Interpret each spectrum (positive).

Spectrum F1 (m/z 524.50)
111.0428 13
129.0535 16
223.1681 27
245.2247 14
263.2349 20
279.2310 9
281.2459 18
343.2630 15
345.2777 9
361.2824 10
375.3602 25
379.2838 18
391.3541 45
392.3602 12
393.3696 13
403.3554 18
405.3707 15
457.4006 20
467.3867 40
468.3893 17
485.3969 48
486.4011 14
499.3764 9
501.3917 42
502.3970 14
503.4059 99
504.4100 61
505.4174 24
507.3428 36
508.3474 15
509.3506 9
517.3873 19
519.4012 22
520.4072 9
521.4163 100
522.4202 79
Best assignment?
Reads as siloxane background ion. A better scan would help confirm this. (p = 0.93). Eluted at 1353 s.

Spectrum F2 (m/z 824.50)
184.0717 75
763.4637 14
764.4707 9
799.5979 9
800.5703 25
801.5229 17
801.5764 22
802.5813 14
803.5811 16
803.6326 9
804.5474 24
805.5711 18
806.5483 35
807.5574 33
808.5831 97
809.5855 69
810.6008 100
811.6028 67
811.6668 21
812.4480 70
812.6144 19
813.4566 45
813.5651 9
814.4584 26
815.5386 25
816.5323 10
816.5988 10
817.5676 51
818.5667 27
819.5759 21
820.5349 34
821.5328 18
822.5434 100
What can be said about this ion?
Reads as siloxane background ion. A better scan would help confirm this. (p = 0.93). Eluted at 1354 s.

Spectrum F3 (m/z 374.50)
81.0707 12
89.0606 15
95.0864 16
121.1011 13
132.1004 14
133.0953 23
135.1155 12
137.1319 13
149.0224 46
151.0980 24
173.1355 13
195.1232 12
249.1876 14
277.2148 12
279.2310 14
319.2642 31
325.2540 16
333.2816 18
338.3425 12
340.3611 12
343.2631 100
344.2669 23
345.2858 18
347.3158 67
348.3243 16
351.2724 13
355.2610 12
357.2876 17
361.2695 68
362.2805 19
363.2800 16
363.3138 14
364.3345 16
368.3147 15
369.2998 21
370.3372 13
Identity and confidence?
Reads as siloxane background ion. A better scan would help confirm this. (p = 0.93). Eluted at 1354 s.

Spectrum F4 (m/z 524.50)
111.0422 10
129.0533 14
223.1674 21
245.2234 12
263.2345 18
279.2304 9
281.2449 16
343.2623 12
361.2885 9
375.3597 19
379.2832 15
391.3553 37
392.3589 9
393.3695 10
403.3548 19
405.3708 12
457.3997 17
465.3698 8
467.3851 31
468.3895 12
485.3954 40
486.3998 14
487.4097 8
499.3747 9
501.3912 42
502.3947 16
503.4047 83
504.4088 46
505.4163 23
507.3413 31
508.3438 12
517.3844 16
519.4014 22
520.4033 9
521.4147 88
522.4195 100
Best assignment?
Reads as siloxane background ion. A better scan would help confirm this. (p = 0.93). Eluted at 1354 s.

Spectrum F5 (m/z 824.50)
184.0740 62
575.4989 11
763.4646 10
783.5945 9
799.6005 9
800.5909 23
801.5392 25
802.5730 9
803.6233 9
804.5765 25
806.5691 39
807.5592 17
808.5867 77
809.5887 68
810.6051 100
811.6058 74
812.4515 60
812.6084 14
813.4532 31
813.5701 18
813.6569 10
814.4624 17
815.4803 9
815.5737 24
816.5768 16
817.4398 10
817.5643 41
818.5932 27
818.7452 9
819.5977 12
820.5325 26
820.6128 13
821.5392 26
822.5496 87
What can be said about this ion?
Reads as siloxane background ion. A better scan would help confirm this. (p = 0.93). Eluted at 1354 s.

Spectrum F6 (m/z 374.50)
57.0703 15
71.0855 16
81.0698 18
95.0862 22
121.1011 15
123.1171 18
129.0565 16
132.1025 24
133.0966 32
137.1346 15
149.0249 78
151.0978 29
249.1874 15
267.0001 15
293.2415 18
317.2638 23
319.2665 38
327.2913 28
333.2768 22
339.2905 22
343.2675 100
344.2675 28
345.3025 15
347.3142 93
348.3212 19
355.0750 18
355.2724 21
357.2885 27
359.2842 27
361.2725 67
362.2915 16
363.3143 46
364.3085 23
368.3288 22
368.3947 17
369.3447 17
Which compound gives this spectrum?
Reads as siloxane background ion. A better scan would help confirm this. (p = 0.93). Eluted at 1355 s.

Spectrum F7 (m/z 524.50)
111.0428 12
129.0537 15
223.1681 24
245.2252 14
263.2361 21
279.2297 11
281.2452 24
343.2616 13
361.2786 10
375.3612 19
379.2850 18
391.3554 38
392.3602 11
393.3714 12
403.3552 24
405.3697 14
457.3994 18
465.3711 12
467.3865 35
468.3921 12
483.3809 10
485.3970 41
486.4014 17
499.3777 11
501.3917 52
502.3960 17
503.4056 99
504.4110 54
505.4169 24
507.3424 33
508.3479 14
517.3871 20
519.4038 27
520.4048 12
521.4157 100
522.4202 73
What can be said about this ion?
Reads as siloxane background ion. A better scan would help confirm this. (p = 0.93). Eluted at 1355 s.

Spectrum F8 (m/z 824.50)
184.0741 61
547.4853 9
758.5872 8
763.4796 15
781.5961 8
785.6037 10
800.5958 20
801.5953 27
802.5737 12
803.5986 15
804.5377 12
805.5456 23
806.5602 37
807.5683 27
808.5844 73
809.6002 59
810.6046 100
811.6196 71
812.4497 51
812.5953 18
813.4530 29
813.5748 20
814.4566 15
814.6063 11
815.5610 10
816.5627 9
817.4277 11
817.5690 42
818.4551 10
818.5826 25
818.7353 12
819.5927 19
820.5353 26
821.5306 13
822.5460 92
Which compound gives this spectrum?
Reads as siloxane background ion. A better scan would help confirm this. (p = 0.93). Eluted at 1355 s.

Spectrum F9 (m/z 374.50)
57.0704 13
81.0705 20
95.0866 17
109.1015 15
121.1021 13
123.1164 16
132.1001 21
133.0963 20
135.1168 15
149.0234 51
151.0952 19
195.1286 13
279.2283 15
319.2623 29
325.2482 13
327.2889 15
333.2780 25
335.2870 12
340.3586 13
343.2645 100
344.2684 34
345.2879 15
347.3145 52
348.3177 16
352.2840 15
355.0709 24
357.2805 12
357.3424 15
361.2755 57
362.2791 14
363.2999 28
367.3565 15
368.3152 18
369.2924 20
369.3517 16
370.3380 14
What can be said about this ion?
Reads as siloxane background ion. A better scan would help confirm this. (p = 0.93). Eluted at 1355 s.

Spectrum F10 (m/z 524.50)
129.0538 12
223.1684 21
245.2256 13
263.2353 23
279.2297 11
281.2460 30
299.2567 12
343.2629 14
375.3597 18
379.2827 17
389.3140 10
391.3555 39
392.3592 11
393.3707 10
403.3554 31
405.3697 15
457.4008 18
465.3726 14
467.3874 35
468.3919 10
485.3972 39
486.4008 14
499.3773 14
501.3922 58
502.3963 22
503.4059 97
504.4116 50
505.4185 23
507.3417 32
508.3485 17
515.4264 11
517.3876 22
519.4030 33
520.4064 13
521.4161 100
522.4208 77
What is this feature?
Reads as siloxane background ion. A better scan would help confirm this. (p = 0.93). Eluted at 1355 s.

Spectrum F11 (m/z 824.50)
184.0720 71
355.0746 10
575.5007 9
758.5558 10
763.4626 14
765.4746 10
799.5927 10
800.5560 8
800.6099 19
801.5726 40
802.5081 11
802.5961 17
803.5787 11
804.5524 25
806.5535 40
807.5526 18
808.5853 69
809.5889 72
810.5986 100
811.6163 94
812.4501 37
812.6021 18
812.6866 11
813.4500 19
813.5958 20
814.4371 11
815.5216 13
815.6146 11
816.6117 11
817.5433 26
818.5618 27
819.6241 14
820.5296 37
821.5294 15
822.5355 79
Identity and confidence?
Reads as siloxane background ion. A better scan would help confirm this. (p = 0.93). Eluted at 1356 s.

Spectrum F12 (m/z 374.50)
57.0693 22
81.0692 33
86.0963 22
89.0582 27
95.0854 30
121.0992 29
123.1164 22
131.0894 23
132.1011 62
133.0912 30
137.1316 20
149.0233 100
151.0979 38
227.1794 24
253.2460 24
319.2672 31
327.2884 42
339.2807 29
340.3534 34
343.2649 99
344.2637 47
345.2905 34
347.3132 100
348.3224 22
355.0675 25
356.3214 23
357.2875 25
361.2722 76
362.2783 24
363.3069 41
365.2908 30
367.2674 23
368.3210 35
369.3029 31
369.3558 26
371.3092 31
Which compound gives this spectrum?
Reads as siloxane background ion. A better scan would help confirm this. (p = 0.93). Eluted at 1356 s.

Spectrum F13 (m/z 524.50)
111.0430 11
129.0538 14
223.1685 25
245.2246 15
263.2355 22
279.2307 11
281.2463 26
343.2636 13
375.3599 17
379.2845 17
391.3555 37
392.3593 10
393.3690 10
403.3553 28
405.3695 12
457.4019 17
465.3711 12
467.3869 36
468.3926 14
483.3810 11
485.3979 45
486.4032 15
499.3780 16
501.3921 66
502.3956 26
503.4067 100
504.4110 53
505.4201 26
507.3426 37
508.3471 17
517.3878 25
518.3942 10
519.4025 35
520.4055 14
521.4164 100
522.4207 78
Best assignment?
Reads as siloxane background ion. A better scan would help confirm this. (p = 0.93). Eluted at 1356 s.

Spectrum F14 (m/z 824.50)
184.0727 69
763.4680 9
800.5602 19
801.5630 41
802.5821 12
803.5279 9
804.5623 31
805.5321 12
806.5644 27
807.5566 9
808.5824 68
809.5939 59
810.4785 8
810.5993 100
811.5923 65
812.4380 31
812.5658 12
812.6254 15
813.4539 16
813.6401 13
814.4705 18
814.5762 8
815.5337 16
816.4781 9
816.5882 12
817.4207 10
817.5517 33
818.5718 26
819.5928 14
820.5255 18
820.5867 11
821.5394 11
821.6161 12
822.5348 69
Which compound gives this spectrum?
Reads as siloxane background ion. A better scan would help confirm this. (p = 0.93). Eluted at 1356 s.

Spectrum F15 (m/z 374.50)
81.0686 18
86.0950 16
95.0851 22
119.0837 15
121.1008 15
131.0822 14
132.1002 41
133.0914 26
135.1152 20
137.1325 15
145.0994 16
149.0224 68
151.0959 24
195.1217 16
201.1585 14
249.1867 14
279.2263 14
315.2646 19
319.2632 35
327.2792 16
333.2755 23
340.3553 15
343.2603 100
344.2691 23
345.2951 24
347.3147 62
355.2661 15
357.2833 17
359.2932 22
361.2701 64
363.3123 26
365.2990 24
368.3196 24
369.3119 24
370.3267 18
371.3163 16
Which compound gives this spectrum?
Reads as siloxane background ion. A better scan would help confirm this. (p = 0.93). Eluted at 1357 s.

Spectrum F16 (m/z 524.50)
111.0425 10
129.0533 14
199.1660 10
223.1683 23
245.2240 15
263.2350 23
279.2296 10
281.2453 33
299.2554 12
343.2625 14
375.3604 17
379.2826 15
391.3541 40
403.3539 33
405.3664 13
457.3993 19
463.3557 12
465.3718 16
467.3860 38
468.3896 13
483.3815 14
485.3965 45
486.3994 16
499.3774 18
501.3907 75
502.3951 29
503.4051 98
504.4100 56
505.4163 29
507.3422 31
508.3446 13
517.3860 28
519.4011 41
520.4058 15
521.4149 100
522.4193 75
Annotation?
Reads as siloxane background ion. A better scan would help confirm this. (p = 0.93). Eluted at 1357 s.

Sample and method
Source: Homo sapiens
Mass spectrometer: TripleTOF 5600+
Material: serum
Clinical group: NASH without carcinoma
Method: SWATH positive mode
Study: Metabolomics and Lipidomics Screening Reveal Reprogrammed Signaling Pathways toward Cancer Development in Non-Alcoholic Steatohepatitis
Keywords: NASH, HCC, Cancer, Metabolomics
Accession: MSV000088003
